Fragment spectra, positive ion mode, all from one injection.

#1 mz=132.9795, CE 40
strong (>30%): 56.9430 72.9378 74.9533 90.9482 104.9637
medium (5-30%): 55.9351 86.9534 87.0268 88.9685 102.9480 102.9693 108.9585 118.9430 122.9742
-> Likely inorganic or metal-containing ion. The spectrum may be mixed. Retention time: 110 s.

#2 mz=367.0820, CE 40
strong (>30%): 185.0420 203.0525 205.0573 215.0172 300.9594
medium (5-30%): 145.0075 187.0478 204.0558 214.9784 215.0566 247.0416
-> Not annotated. The spectrum may be mixed. Retention time: 143 s.

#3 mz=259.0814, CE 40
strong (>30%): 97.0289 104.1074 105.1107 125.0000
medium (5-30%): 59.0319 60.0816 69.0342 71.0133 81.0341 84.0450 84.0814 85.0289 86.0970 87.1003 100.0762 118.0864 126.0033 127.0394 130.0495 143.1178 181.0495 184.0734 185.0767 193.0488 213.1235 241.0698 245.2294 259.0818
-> Neutral losses: C6H10O5 to 97.0289. Low-mass fragments fit 100.0762 C5H10NO+, 97.0289 C5H5O2+, 85.0289 C4H5O2+, 84.0814 C5H10N+, 84.0450 C4H6NO+. Possible markers: 84.0814 (lysine or pipecolate immonium), 84.0450 (glutamate or glutamine fragment). The spectrum may be mixed. Retention time: 87 s.

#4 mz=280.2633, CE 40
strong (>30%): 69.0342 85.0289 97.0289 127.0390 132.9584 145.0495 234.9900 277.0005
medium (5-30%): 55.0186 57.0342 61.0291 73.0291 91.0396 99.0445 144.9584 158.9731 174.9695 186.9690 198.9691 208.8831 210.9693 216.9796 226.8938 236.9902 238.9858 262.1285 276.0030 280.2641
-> Low-mass fragments fit 73.0291 C3H5O2+, 69.0342 C4H5O+, 61.0291 C2H5O2+, 57.0342 C3H5O+, 55.0186 C3H3O+. The spectrum may be mixed. Retention time: 106 s.

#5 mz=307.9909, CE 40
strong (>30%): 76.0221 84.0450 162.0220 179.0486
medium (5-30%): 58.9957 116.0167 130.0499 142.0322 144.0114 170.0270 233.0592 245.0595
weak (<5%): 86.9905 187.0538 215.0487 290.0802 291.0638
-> Low-mass fragments fit 84.0450 C4H6NO+. Possible markers: 84.0450 (glutamate or glutamine fragment). The spectrum may be mixed. Retention time: 119 s.

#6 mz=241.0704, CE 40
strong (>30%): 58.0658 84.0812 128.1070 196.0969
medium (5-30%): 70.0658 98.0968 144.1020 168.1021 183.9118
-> Low-mass fragments fit 70.0658 C4H8N+, 58.0658 C3H8N+. Possible markers: 70.0658 (proline immonium). The spectrum may be mixed. Retention time: 150 s.

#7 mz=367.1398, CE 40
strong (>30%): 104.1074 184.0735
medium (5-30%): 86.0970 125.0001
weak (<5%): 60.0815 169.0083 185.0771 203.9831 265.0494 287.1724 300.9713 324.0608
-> Ion formula probably C10H29N2O8P2+. Another ion of the same compound would help confirm this. Retention time: 78 s.

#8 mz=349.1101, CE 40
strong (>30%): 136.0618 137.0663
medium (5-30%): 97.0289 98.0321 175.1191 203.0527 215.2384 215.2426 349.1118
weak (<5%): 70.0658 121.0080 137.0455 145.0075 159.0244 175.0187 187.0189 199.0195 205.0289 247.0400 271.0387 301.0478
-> Low-mass fragments fit 97.0289 C5H5O2+. The spectrum may be mixed. Retention time: 109 s.

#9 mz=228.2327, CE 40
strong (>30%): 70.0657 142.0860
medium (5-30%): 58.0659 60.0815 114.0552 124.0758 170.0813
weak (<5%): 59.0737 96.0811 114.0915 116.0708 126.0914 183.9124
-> Low-mass fragments fit 70.0657 C4H8N+, 60.0815 C3H10N+, 58.0659 C3H8N+. Possible markers: 70.0657 (proline immonium). The spectrum may be mixed. Retention time: 127 s.

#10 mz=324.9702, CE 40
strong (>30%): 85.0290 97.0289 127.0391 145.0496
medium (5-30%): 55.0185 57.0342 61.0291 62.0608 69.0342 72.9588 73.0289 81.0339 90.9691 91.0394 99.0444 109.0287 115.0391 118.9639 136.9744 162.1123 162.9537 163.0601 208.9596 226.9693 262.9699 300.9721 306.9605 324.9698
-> Likely inorganic or metal-containing ion. A better scan would help confirm this. The spectrum may be mixed. Retention time: 101 s.

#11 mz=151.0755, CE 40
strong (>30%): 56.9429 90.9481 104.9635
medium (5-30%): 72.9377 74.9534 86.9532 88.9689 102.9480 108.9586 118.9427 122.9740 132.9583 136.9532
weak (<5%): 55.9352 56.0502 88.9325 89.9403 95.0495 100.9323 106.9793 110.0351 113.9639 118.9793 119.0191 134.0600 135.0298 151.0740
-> Likely inorganic or metal-containing ion. The spectrum may be mixed. Retention time: 120 s.

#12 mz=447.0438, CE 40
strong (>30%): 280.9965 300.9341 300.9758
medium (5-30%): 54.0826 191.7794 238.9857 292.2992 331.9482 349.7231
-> Likely inorganic or metal-containing ion. Retention time: 141 s.

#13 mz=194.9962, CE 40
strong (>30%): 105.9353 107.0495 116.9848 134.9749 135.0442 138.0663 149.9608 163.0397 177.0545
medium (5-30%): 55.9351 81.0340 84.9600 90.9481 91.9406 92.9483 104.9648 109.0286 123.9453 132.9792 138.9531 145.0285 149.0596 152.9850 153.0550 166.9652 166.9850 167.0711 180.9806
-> Neutral losses: C2H4O2 to 134.9749. The spectrum may be mixed. Retention time: 117 s.

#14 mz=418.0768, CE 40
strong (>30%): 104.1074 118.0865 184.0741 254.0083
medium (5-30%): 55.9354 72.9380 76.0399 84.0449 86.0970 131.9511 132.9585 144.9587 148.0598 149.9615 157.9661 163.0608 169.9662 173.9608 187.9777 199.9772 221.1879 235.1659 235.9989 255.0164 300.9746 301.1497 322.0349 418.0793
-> Low-mass fragments fit 118.0865 C5H12NO2+, 104.1074 C5H14NO+, 86.0970 C5H12N+, 84.0449 C4H6NO+, 76.0399 C2H6NO2+. Possible markers: 104.1074 (choline). Retention time: 80 s.

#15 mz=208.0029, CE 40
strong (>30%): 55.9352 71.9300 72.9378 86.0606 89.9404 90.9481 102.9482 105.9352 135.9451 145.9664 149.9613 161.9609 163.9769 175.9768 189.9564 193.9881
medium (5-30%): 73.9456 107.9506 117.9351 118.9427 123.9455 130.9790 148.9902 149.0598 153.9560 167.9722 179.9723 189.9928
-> Likely inorganic or metal-containing ion. The spectrum may be mixed. Retention time: 106 s.

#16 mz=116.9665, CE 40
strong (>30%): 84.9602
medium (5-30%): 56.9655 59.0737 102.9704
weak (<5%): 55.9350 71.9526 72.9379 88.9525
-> Likely inorganic or metal-containing ion. The spectrum may be mixed. Retention time: 146 s.

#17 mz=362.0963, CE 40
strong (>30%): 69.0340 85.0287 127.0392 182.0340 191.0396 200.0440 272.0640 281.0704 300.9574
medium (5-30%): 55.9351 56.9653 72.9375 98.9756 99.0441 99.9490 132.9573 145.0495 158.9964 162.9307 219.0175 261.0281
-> Neutral losses: C6H10O5 to 200.0440, C6H12O6 to 182.0340. Low-mass fragments fit 127.0392 C6H7O3+, 85.0287 C4H5O2+, 69.0340 C4H5O+. Retention time: 132 s.

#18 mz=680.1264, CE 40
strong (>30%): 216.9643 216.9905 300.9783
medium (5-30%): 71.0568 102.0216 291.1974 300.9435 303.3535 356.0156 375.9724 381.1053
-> Ranked ion formulas (unconfirmed): C24H32N3O16P2+, score 0.13. Retention time: 141 s.

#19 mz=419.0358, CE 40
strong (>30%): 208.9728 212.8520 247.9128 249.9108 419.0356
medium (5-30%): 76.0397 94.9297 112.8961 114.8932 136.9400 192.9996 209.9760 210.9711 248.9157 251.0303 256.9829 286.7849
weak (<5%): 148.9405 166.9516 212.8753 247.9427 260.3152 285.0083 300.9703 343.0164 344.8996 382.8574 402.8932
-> Likely inorganic or metal-containing ion. Retention time: 76 s.

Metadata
Sample origin: Triticum aestivum
Instrument: Thermo Q Exactive HF-X Orbitrap
Sample: strain: Zhengmai 7698; method: positive polarity, C18; extract: 80% methanol; material: grain; cultivar: ZM7698; chromatography: Reversed phase; Thermo Hypersil GOLD C18 (100 x 2.1mm, 1.9um)
Data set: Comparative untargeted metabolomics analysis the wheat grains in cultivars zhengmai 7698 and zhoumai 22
